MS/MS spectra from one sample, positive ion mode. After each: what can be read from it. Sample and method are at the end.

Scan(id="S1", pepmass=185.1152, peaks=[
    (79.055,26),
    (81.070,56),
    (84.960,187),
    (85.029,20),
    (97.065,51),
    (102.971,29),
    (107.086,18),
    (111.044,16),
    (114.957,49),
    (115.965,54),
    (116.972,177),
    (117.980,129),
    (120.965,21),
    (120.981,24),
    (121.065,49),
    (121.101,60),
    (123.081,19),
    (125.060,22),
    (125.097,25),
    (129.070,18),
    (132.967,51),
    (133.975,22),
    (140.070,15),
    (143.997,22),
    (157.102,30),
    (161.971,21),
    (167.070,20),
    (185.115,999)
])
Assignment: Likely inorganic or metal-containing ion. A better scan would help confirm this. (p = 0.78). RT 9.1 min.

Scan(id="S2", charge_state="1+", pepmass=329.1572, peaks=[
    (80.024,62),
    (81.070,52,"C6H9+"),
    (95.047,80,"C4H8NaO+"),
    (96.995,22),
    (107.086,17,"C8H11+"),
    (112.112,17),
    (121.063,16),
    (123.042,245,"C5H8NaO2+"),
    (123.081,16),
    (123.117,56,"C9H15+"),
    (125.021,66,"C4H6NaO3+"),
    (137.058,233,"C6H10NaO2+"),
    (138.065,87),
    (143.095,23),
    (165.053,30,"C7H10NaO3+"),
    (181.084,110,"C8H14NaO3+"),
    (183.063,304,"C7H12NaO4+"),
    (185.081,15),
    (197.080,149,"C8H14NaO4+"),
    (202.108,30),
    (216.880,15),
    (216.949,16),
    (222.137,16),
    (237.111,17,"C11H18NaO4+ (loss of C3H8O3)"),
    (239.091,21),
    (255.121,417,"C11H20NaO5+ (loss of C3H6O2)"),
    (311.085,18),
    (329.157,999,"precursor")
])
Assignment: C14H26NaO7+; most likely C14H26O7 as [M+Na]+. No structure assigned. (p = 0.81). RT 9.1 min.

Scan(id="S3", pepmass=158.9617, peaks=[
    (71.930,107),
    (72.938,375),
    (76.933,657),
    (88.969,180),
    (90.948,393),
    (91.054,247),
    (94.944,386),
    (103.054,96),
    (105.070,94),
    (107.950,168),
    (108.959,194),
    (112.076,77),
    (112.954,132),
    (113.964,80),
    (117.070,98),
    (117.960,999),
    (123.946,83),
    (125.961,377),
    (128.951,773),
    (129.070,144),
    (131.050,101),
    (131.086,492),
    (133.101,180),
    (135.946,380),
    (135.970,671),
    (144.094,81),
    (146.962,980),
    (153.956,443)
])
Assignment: Likely inorganic or metal-containing ion. A better scan would help confirm this. (p = 0.76). RT 9.1 min.

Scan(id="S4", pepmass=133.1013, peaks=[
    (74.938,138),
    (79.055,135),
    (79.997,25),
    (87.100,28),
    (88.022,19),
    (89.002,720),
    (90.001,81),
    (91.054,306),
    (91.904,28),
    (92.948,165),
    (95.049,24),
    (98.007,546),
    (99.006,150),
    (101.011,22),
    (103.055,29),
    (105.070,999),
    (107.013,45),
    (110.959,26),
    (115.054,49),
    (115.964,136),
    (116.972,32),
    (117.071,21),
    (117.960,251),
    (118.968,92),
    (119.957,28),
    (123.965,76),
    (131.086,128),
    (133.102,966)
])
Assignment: Ion formula C10H13+; adduct and structure open. Possibly formed in the source. RT 9.1 min.

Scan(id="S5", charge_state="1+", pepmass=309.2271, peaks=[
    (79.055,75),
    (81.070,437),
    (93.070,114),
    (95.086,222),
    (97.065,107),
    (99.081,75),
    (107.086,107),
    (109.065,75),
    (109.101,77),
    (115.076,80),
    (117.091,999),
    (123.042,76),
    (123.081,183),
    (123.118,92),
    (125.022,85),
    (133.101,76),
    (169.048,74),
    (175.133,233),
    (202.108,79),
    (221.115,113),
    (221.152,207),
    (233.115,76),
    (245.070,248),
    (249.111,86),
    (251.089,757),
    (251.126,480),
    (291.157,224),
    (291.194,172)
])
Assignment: Low-mass fragments fit 123.118 C9H15+, 109.101 C8H13+, 107.086 C8H11+, 95.086 C7H11+, 93.070 C7H9+, 81.070 C6H9+, 79.055 C6H7+. RT 9.1 min.

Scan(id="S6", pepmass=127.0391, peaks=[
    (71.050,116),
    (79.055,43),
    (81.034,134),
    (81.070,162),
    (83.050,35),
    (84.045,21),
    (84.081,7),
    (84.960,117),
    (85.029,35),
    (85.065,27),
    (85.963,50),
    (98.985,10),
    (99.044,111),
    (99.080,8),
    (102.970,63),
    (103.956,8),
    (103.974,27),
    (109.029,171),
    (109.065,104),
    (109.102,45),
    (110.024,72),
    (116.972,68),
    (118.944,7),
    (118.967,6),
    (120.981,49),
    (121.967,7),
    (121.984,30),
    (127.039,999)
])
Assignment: Ion formula C6H7O3+; adduct and structure open. A better scan would help confirm this. RT 9.2 min.

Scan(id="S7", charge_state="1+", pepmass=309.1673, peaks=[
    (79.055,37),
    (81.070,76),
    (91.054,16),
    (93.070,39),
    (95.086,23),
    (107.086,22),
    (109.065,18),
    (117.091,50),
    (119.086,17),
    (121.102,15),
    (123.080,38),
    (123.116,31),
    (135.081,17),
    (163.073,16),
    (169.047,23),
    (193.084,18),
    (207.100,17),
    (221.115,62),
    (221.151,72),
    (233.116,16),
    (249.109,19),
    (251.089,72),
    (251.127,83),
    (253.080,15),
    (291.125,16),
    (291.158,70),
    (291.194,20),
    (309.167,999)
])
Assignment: Neutral losses: H2O to 291.158. Low-mass fragments fit 121.102 C9H13+, 119.086 C9H11+, 107.086 C8H11+, 95.086 C7H11+, 93.070 C7H9+, 91.054 C7H7+, 81.070 C6H9+, 79.055 C6H7+. RT 9.2 min.

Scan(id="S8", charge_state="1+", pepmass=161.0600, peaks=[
    (78.931,18),
    (91.054,54,"C7H7+ (loss of C3H2O2)"),
    (96.941,12),
    (100.076,12),
    (105.070,88,"C8H9+ (loss of C2O2)"),
    (115.054,564,"C9H7+ (loss of CH2O2)"),
    (117.070,345,"C9H9+ (loss of CO2)"),
    (119.086,41),
    (119.957,29),
    (128.062,14),
    (129.070,22),
    (131.086,14),
    (133.065,138,"C9H9O+ (loss of CO)"),
    (133.101,64),
    (137.968,19),
    (143.049,999,"C10H7O+ (loss of H2O)"),
    (143.086,15),
    (161.060,566,"precursor")
])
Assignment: C10H9O2+; most likely C10H8O2 as [M+H]+. No structure assigned. (p = 0.88). RT 9.3 min.

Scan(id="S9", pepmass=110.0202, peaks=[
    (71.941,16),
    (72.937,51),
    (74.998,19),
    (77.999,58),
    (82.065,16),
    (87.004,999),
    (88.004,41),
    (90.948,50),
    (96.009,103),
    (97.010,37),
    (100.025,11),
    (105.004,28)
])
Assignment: Probably not a sample metabolite as such: magnesium adduct ion, MgC2H4N3O+. (p = 0.92). RT 9.3 min.

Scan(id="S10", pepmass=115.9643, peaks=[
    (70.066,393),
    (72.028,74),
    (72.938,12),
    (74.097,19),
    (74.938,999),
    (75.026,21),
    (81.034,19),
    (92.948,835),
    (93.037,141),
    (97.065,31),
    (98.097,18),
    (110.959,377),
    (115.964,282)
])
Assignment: Likely inorganic or metal-containing ion. (p = 0.80). RT 9.3 min.

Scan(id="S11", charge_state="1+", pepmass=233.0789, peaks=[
    (81.070,22,"C6H9+"),
    (91.054,63,"C7H7+"),
    (93.070,31,"C7H9+"),
    (95.086,28,"C7H11+"),
    (105.070,79,"C8H9+"),
    (107.086,54,"C8H11+"),
    (111.044,25,"C6H7O2+"),
    (117.070,23,"C9H9+"),
    (119.086,61,"C9H11+"),
    (121.101,53,"C9H13+"),
    (123.081,50,"C8H11O+"),
    (131.086,65,"C10H11+"),
    (133.101,32),
    (145.101,77),
    (147.116,30),
    (173.096,52),
    (173.133,83),
    (175.112,59),
    (187.112,53),
    (187.149,31),
    (191.070,51,"C11H11O3+ (loss of H3NaO)"),
    (191.108,22),
    (191.143,26),
    (194.942,26),
    (212.952,24),
    (215.108,29),
    (215.144,59),
    (233.079,999,"precursor")
])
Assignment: C11H14NaO4+; most likely C11H14O4 as [M+Na]+. No structure assigned. (p = 0.76). RT 9.4 min.

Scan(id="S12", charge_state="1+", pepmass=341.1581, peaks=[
    (81.070,58,"C6H9+"),
    (95.086,37,"C7H11+"),
    (97.065,118,"C6H9O+"),
    (99.044,35,"C5H7O2+"),
    (105.070,39,"C8H9+"),
    (107.086,38,"C8H11+"),
    (109.065,54,"C7H9O+"),
    (121.990,193),
    (123.042,279,"C5H8NaO2+"),
    (123.117,38,"C9H15+"),
    (124.112,37),
    (135.080,33,"C9H11O+"),
    (136.053,29),
    (137.058,200,"C6H10NaO2+"),
    (180.111,32),
    (181.084,110,"C8H14NaO3+"),
    (183.064,157,"C7H12NaO4+"),
    (193.084,338,"C9H14NaO3+"),
    (197.078,137,"C8H14NaO4+"),
    (202.109,40),
    (209.079,196,"C9H14NaO4+"),
    (211.119,34),
    (220.219,32),
    (247.787,30),
    (249.110,58,"C12H18NaO4+ (loss of C3H8O3)"),
    (253.142,107,"C12H22NaO4+ (loss of C3H4O3)"),
    (267.121,121,"C12H20NaO5+ (loss of C3H6O2)"),
    (341.158,999,"precursor")
])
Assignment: C15H26NaO7+; most likely C15H26O7 as [M+Na]+. No structure assigned. (p = 0.78). RT 9.4 min.

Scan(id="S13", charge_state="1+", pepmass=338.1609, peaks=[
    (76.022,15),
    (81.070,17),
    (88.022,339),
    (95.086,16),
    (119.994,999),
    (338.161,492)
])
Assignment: Ranked ion formulas (unconfirmed): C18H28NOS2+ (score 0.70, explains 100%). The first would be C18H27NOS2 as [M+H]+. Under C18H28NOS2+: main product ions: 119.994 C3H6NS2+, 88.022 C3H6NS+. RT 9.4 min.

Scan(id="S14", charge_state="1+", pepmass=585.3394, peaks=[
    (70.066,219,"C4H8N+"),
    (81.070,207,"C6H9+"),
    (84.081,154,"C5H10N+"),
    (99.044,216,"C5H7O2+"),
    (102.092,161,"C5H12NO+"),
    (112.087,63),
    (115.039,130,"C5H7O3+"),
    (123.117,335,"C9H15+"),
    (145.050,76,"C6H9O4+"),
    (159.066,354,"C7H11O4+"),
    (187.808,32),
    (202.108,211,"C9H16NO4+"),
    (216.123,999,"C10H18NO4+"),
    (245.022,33),
    (324.217,70,"C18H30NO4+"),
    (371.219,193,"C18H31N2O6+"),
    (447.086,40),
    (585.342,617,"precursor")
])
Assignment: Ion formula probably C29H49N2O10+. (p = 0.58). RT 9.4 min.

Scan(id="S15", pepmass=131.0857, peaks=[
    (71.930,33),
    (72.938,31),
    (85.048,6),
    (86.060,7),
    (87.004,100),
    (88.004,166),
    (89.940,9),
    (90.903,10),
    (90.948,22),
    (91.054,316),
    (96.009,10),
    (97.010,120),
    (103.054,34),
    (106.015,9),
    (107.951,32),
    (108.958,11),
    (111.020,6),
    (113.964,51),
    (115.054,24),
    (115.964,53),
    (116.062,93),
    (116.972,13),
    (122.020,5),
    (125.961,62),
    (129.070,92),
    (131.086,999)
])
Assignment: Ion formula probably C10H11+. RT 9.4 min.

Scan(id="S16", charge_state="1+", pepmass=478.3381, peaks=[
    (72.045,38),
    (74.060,47,"C3H8NO+"),
    (79.055,42,"C6H7+"),
    (81.034,19),
    (81.070,99,"C6H9+"),
    (83.086,37),
    (84.045,19),
    (85.029,99,"C4H5O2+"),
    (86.060,44,"C4H8NO+"),
    (93.070,22),
    (95.086,108,"C7H11+"),
    (97.029,45,"C5H5O2+"),
    (102.055,42,"C4H8NO2+"),
    (104.071,24),
    (109.101,44,"C8H13+"),
    (123.117,19),
    (127.039,25),
    (206.103,53,"C8H16NO5+"),
    (224.114,67,"C8H18NO6+"),
    (280.264,163,"C18H34NO+"),
    (298.274,202,"C18H36NO2+"),
    (306.279,154),
    (316.285,999,"C18H38NO3+"),
    (358.296,62,"C20H40NO4+"),
    (442.315,32),
    (447.350,24),
    (460.328,53,"C24H46NO7+ (loss of H2O)"),
    (478.339,367,"precursor")
])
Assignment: A weak lead: HexCer 18:0;O2, C24H47NO8, [M+H]+. (p = 0.58). RT 9.4 min.

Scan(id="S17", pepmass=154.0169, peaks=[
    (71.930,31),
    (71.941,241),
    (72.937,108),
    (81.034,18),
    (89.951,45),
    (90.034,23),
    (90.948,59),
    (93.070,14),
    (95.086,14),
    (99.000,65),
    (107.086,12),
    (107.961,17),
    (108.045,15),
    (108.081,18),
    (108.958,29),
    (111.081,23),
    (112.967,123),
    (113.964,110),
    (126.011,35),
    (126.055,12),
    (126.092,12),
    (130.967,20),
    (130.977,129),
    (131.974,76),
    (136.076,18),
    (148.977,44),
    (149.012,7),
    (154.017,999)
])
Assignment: Ion formula probably C6H5ClN3+. RT 9.5 min.

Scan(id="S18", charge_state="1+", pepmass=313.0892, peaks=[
    (72.081,54),
    (79.055,27,"C6H7+"),
    (81.070,28,"C6H9+"),
    (83.086,19,"C6H11+"),
    (91.054,24,"C7H7+"),
    (95.086,71,"C7H11+"),
    (97.065,18,"C6H9O+"),
    (99.044,210,"C5H7O2+"),
    (105.070,23,"C8H9+"),
    (107.086,34,"C8H11+"),
    (109.065,19,"C7H9O+"),
    (114.103,28),
    (121.101,31,"C9H13+"),
    (123.042,91,"C5H8NaO2+"),
    (123.081,25,"C8H11O+"),
    (125.022,23,"C4H6NaO3+"),
    (149.060,29,"C9H9O2+"),
    (155.032,244,"C5H8NaO4+"),
    (159.066,282,"C7H11O4+"),
    (181.047,202,"C7H10NaO4+"),
    (181.084,92,"C8H14NaO3+"),
    (183.063,23,"C7H12NaO4+"),
    (192.911,29),
    (209.079,303,"C9H14NaO4+"),
    (213.074,184,"C8H14NaO5+"),
    (223.075,21),
    (254.249,73),
    (313.089,999,"precursor")
])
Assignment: C12H18NaO8+; most likely C12H18O8 as [M+Na]+. No structure assigned. (p = 0.74). RT 9.5 min.
Chance of each structure for C12H18O8 [M+Na]+: 0.10 COC(=O)CCC(=O)OCCOC(=O)CCC(=O)OC | 0.05 2-(2-acetyloxypropanoyloxy)ethyl 2-acetyloxypropanoate, CC(=O)OC(C)C(=O)OCCOC(=O)C(C)OC(C)=O | 0.85 none of these

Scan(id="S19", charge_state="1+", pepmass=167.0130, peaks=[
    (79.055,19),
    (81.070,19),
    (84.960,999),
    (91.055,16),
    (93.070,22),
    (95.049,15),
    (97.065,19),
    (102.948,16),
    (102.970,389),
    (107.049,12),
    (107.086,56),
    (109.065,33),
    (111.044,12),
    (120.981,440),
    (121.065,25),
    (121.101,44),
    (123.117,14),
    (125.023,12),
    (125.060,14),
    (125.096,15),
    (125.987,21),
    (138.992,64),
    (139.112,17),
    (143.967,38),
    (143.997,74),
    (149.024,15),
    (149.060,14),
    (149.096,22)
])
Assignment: Probably not a sample metabolite as such: calcium adduct ion, CaC5H7N2O2+. (p = 0.54). RT 9.5 min.

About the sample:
Species: Solanum lycopersicum
Mass spectrometer: Q Exactive
Extract: moist swab (50% ethanol)
Material: Surface
Method: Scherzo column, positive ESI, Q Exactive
Study: Tomato Endophyte Positive Mode
Keywords: Tomato, Endophyte
Repository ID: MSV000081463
